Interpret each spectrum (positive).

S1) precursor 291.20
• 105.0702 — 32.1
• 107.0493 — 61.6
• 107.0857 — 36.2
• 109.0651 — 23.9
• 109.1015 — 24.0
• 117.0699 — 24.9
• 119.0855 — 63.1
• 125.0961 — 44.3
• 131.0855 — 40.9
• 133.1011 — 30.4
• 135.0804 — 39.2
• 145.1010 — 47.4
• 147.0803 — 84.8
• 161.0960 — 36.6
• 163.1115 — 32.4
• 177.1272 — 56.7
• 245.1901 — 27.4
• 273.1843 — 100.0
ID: Unassigned. It comes off at 4.2 min.

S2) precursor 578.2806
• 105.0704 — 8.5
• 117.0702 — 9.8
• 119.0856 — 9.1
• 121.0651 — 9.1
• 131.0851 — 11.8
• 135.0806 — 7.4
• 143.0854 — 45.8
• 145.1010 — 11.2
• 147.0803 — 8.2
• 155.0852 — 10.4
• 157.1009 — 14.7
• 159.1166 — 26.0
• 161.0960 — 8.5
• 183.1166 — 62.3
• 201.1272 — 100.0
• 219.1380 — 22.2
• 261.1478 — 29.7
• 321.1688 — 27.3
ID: Low-mass fragments fit 159.1166 C12H15+, 157.1009 C12H13+, 155.0852 C12H11+, 145.1010 C11H13+, 143.0854 C11H11+, 135.0806 C9H11O+, 131.0851 C10H11+, 121.0651 C8H9O+, 119.0856 C9H11+, 117.0702 C9H9+, 105.0704 C8H9+. It comes off at 4.2 min.

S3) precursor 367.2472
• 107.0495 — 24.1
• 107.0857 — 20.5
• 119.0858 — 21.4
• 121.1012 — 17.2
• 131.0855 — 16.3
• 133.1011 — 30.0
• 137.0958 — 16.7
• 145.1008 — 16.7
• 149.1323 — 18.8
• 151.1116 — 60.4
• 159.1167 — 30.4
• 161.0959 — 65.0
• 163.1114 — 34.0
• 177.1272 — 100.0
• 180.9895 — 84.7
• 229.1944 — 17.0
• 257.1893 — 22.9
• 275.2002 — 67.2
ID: Low-mass fragments fit 163.1114 C11H15O+, 159.1167 C12H15+, 151.1116 C10H15O+, 149.1323 C11H17+, 145.1008 C11H13+, 137.0958 C9H13O+, 133.1011 C10H13+, 131.0855 C10H11+, 119.0858 C9H11+, 107.0857 C8H11+, 107.0495 C7H7O+. It comes off at 4.2 min.

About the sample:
Organisms in the study include: Homo sapiens, Felis catus
MS platform: qExactive
Method: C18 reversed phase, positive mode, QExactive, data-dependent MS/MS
Extract: 70% methanol swab extract
Dataset: Fermentation Festival Samples GNPS
